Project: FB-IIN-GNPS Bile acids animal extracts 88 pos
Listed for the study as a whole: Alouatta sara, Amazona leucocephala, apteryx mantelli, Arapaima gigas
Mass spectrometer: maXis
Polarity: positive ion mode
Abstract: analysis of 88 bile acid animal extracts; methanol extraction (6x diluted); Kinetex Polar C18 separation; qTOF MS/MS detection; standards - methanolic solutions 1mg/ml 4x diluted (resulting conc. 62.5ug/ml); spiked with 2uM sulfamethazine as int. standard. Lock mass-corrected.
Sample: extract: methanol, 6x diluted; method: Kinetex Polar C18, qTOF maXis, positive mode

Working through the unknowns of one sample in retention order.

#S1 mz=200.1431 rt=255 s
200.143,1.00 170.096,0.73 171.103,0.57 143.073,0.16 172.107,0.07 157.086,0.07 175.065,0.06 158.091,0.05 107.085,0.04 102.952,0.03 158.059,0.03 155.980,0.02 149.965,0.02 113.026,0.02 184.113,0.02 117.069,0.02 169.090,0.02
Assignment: Best ion formula, uncertain: C14H18N+. The call may need more than this one scan.
Peaks:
  m/z 200.143 C14H18N+ precursor
  m/z 170.096 C12H12N+ loss of C2H6
  m/z 143.073 C10H9N+•
  m/z 107.085 C8H11+ loss of C6H7N

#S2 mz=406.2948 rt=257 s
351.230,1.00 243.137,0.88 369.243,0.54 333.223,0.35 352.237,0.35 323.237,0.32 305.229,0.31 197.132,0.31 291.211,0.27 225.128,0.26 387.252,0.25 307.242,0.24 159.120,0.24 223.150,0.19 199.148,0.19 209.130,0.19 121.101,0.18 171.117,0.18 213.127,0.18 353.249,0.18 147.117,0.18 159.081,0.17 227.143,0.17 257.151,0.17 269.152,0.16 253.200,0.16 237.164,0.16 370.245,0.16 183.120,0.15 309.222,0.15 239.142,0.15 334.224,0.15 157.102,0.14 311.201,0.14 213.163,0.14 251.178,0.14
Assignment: Best ion formula, uncertain: C24H40NO4+. Much of the strong signal is not assigned to this ion.

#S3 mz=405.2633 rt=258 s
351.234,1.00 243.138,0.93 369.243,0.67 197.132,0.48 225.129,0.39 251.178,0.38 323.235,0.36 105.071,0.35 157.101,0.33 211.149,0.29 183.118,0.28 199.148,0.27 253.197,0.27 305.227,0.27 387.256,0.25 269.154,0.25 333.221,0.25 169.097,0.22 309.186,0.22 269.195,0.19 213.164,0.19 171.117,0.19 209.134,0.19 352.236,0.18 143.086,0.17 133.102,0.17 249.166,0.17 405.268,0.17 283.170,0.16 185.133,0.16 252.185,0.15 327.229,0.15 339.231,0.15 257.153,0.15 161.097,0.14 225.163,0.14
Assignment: Composition C24H37O5+; not identified further.

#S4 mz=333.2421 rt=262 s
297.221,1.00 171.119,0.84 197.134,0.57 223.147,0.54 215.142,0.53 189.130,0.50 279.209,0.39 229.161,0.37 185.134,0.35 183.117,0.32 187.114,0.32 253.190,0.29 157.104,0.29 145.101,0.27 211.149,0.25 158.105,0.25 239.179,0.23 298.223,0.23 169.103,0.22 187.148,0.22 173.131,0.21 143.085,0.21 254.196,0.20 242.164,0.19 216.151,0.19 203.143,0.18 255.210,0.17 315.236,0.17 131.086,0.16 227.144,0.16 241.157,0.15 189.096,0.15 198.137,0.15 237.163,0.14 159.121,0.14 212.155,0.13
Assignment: Composition C21H33O3+; not identified further. Much of the strong signal is not assigned to this ion.

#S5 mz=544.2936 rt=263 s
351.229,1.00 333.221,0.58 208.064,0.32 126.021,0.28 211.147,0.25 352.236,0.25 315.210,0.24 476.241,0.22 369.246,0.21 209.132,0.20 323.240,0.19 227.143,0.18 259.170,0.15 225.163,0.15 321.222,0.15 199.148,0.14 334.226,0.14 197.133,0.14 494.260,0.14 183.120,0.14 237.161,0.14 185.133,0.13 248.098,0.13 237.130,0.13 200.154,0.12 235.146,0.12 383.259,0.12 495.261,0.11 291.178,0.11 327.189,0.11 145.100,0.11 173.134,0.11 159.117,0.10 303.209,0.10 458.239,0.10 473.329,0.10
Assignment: Best ion formula, uncertain: C27H46NO8S+.
Peaks:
  m/z 383.259 C25H35O3+
  m/z 369.246 C21H37O3S+
  m/z 333.221 C24H29O+
  m/z 323.240 C20H35OS+
  m/z 315.210 C24H27+
  m/z 291.178 C18H27OS+
  m/z 259.170 C17H23O2+
  m/z 237.130 C14H21OS+
  m/z 227.143 C16H19O+
  m/z 225.163 C17H21+
  m/z 211.147 C16H19+
  m/z 209.132 C16H17+
  m/z 208.064 C7H14NO4S+
  m/z 199.148 C15H19+
  m/z 197.133 C15H17+
  m/z 183.120 C11H19S+
  m/z 159.117 C12H15+
  m/z 126.021 C2H8NO3S+
Possible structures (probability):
  CC(CS(=O)(=O)O)OC(=O)CCC(C)C1CCC2C3C(=O)CC4CC(=O)CCC4(C)C3CC(O)C12C as [M+NH4]+: 0.21
  CC(CCC(=O)NCCS(=O)(=O)O)C1CCC2C3CCC4CC(O)CC(C(=O)O)C4(C)C3CC(O)C12C as [M+H]+: 0.04
  something else: 0.75

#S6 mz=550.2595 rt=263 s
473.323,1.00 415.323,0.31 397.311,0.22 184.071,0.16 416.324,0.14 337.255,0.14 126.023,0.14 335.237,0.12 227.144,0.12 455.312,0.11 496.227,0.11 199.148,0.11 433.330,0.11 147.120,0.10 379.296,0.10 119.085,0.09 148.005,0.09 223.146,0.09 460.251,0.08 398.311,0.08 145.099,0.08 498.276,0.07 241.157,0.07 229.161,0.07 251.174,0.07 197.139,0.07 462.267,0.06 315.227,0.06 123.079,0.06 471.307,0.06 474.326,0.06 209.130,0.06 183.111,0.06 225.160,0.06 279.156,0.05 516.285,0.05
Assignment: Losses from the precursor: 3 H2O to 496.227. Fragments with one fitting formula: 119.085 C9H11+. No formula scored well. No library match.

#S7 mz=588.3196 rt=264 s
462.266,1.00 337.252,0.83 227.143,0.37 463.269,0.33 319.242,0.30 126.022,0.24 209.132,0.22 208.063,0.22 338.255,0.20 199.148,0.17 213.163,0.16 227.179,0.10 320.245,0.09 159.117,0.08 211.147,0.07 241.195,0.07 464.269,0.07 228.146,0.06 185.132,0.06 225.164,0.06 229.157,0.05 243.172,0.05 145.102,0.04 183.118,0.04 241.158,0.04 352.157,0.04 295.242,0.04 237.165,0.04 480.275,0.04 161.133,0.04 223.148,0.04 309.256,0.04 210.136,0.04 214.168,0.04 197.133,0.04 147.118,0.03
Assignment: Best ion formula, uncertain: C29H50NO9S+.
Peaks:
  m/z 462.266 C26H40NO4S+
  m/z 352.157 C18H26NO4S+
  m/z 319.242 C24H31+
  m/z 241.195 C18H25+
  m/z 241.158 C17H21O+
  m/z 227.179 C17H23+
  m/z 227.143 C16H19O+
  m/z 225.164 C17H21+
  m/z 213.163 C16H21+
  m/z 211.147 C16H19+
  m/z 209.132 C16H17+
  m/z 208.063 C7H14NO4S+
  m/z 199.148 C15H19+
  m/z 185.132 C14H17+
  m/z 159.117 C12H15+
  m/z 145.102 C11H13+
  m/z 126.022 C2H8NO3S+

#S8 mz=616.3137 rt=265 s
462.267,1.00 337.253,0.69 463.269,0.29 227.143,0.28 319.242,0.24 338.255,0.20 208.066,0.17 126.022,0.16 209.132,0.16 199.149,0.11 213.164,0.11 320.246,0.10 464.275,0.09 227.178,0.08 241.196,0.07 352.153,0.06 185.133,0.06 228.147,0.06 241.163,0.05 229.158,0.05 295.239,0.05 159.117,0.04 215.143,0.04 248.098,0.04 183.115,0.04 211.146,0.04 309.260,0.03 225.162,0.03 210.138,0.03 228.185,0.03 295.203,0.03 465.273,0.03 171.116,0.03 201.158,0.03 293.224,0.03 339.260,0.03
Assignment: Likely formula C30H49NO10S ([M+H]+, ion C30H50NO10S+). Class: Steroids and steroid derivatives.
Peaks:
  m/z 462.267 C26H40NO4S+
  m/z 337.253 C24H33O+
  m/z 319.242 C24H31+
  m/z 241.163 C14H25OS+
  m/z 229.158 C16H21O+
  m/z 227.143 C16H19O+
  m/z 215.143 C15H19O+
  m/z 213.164 C16H21+
  m/z 209.132 C16H17+
  m/z 185.133 C14H17+
  m/z 159.117 C12H15+
  m/z 126.022 C2H8NO3S+
Possible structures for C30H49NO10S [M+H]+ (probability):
  CC(CCC(=O)NCCS(=O)(=O)O)C1CCC2C3C(O)CC4CC(OC(=O)CCC(=O)O)CCC4(C)C3CC(O)C12C (in silico): 0.16
  something else: 0.84

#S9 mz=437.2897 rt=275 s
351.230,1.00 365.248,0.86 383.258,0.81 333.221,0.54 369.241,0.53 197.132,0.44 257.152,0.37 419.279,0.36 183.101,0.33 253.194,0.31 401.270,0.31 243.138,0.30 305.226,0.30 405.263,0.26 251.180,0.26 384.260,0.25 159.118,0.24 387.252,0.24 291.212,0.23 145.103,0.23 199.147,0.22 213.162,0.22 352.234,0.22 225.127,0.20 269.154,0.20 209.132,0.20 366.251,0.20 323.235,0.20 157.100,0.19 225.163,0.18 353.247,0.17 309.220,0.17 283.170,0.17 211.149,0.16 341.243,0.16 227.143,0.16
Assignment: Likely formula C25H40O6 ([M+H]+, ion C25H41O6+). Class: Steroids and steroid derivatives.
Peaks:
  m/z 419.279 C25H39O5+ loss of H2O
  m/z 405.263 C24H37O5+ loss of CH4O
  m/z 401.270 C25H37O4+ loss of 2 H2O
  m/z 387.252 C24H35O4+ loss of CH6O2
  m/z 383.258 C25H35O3+ loss of 3 H2O
  m/z 369.241 C24H33O3+ loss of CH8O3
  m/z 365.248 C25H33O2+ loss of H8O4
  m/z 353.247 C24H33O2+ loss of CH8O4
  m/z 351.230 C24H31O2+ loss of CH10O4
  m/z 333.221 C24H29O+
  m/z 305.226 C23H29+
  m/z 227.143 C16H19O+
  m/z 225.163 C17H21+
  m/z 225.127 C16H17O+
  m/z 211.149 C16H19+
  m/z 209.132 C16H17+
  m/z 197.132 C15H17+
  m/z 183.101 C10H15O3+
  m/z 159.118 C12H15+
  m/z 157.100 C12H13+

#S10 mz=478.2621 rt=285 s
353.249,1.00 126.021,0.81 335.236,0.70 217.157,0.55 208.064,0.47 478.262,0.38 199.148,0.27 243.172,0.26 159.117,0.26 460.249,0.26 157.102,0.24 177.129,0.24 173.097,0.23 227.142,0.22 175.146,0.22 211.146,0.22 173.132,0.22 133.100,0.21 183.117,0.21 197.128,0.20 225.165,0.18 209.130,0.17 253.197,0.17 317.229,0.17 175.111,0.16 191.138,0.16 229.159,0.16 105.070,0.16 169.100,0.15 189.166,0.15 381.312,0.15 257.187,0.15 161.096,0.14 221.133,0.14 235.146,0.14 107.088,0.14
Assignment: Likely formula C26H39NO5S ([M+H]+, ion C26H40NO5S+). Class: Steroids and steroid derivatives.
Peaks:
  m/z 478.262 C26H40NO5S+ precursor
  m/z 353.249 C24H33O2+
  m/z 335.236 C24H31O+
  m/z 317.229 C21H33S+
  m/z 229.159 C16H21O+
  m/z 221.133 C17H17+
  m/z 208.064 C7H14NO4S+
  m/z 199.148 C15H19+
  m/z 189.166 C11H25S+
  m/z 183.117 C14H15+
  m/z 175.111 C12H15O+
  m/z 173.132 C13H17+
  m/z 173.097 C12H13O+
  m/z 169.100 C13H13+
  m/z 161.096 C11H13O+
  m/z 159.117 C12H15+
  m/z 157.102 C12H13+
  m/z 126.021 C2H8NO3S+
  m/z 105.070 C8H9+
Possible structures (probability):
  CC(CCC(=O)NCCS(=O)(=O)O)C1CCC2C3C=CC4=CC(=O)CCC4(C)C3CCC12C as [M+H]+ (in silico): 0.17
  CC(CCC(=O)NCCS(=O)(=O)O)C1CCC2C3C(O)CC4=CC(=O)CCC4(C)C3CCC12C as [M+H-H2O]+: 0.06
  something else: 0.77

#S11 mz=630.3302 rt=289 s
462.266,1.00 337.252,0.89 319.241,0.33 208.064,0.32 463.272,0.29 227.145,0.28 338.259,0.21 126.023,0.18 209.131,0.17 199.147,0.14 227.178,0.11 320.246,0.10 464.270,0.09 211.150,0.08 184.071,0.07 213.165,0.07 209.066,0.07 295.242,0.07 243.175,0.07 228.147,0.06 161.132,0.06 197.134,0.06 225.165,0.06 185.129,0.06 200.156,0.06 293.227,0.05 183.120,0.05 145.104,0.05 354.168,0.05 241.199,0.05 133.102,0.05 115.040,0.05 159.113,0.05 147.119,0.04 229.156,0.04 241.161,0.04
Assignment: Best ion formula, uncertain: C31H52NO10S+.
Peaks:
  m/z 462.266 C26H40NO4S+
  m/z 337.252 C24H33O+
  m/z 319.241 C24H31+
  m/z 295.242 C22H31+
  m/z 293.227 C22H29+
  m/z 243.175 C17H23O+
  m/z 241.199 C15H29S+
  m/z 241.161 C14H25OS+
  m/z 208.064 C7H14NO4S+
  m/z 199.147 C15H19+
  m/z 183.120 C11H19S+
  m/z 161.132 C12H17+
  m/z 145.104 C8H17S+
  m/z 133.102 C10H13+
  m/z 126.023 C2H8NO3S+
  m/z 115.040 C5H7O3+

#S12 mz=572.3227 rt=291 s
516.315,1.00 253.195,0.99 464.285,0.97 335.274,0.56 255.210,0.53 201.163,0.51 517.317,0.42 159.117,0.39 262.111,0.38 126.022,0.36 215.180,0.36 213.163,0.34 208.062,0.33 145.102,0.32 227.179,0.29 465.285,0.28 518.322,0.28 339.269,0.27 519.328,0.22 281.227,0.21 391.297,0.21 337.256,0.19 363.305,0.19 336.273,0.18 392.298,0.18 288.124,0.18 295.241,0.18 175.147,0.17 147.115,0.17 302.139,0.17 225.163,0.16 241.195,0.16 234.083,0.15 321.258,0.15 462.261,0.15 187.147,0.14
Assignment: Likely formula C29H49NO8S ([M+H]+, ion C29H50NO8S+). Class: Steroids and steroid derivatives. A better scan would help confirm this.
Peaks:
  m/z 465.285 C26H41O7+
  m/z 464.285 C26H42NO4S+
  m/z 462.261 C26H38O7+•
  m/z 392.298 C24H42NOS+
  m/z 363.305 C27H39+
  m/z 339.269 C24H35O+
  m/z 337.256 C21H37OS+
  m/z 336.273 C17H38NO5+
  m/z 302.139 C17H20NO4+
  m/z 288.124 C16H18NO4+
  m/z 281.227 C21H29+
  m/z 262.111 C11H20NO4S+
  m/z 255.210 C19H27+
  m/z 253.195 C19H25+
  m/z 241.195 C18H25+
  m/z 227.179 C17H23+
  m/z 225.163 C17H21+
  m/z 215.180 C16H23+
  m/z 213.163 C16H21+
  m/z 201.163 C15H21+
  m/z 175.147 C13H19+
  m/z 159.117 C12H15+
  m/z 145.102 C11H13+
  m/z 126.022 C2H8NO3S+
Possible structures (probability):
  CCC(=O)OC1CCC2(C)C(C1)CC(O)C1C2CC(O)C2(C)C(C(C)CCC(=O)NCCS(=O)(=O)O)CCC12 as [M+H]+ (in silico): 0.12
  CC(CCC(=O)NCCS(=O)(=O)O)C1CCC2C3C(O)CC4CC(OCC(O)CO)CCC4(C)C3CC(O)C12C as [M+H-H2O]+: 0.06
  something else: 0.82

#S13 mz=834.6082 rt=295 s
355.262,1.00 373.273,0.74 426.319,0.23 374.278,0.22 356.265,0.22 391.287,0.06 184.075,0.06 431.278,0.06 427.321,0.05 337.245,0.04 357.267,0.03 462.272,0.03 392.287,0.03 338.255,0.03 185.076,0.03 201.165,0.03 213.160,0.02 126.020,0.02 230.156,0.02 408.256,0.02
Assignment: Composition C48H84NO10+; not identified further.

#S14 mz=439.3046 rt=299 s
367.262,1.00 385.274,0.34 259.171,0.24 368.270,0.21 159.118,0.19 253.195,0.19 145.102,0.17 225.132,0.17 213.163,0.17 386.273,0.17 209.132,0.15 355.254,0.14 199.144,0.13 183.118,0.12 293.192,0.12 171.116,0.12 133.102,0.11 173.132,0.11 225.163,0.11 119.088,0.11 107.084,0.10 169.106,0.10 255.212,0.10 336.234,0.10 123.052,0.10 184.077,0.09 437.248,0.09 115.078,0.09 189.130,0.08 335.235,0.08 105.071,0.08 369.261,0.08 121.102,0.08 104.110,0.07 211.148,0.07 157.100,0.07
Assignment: Losses from the precursor: 3 H2O to 385.274. Fragments with one fitting formula: 171.116 C13H15+, 121.102 C9H13+. No formula scored well. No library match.

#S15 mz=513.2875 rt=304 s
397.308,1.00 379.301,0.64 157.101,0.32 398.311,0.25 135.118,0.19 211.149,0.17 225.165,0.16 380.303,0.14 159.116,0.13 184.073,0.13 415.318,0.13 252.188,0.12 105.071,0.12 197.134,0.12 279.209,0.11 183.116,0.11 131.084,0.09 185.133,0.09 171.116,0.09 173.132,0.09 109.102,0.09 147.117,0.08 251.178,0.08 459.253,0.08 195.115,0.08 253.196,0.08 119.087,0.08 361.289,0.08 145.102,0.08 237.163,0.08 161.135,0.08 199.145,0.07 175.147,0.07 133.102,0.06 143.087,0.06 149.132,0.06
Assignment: Composition C27H45O7S+; not identified further.
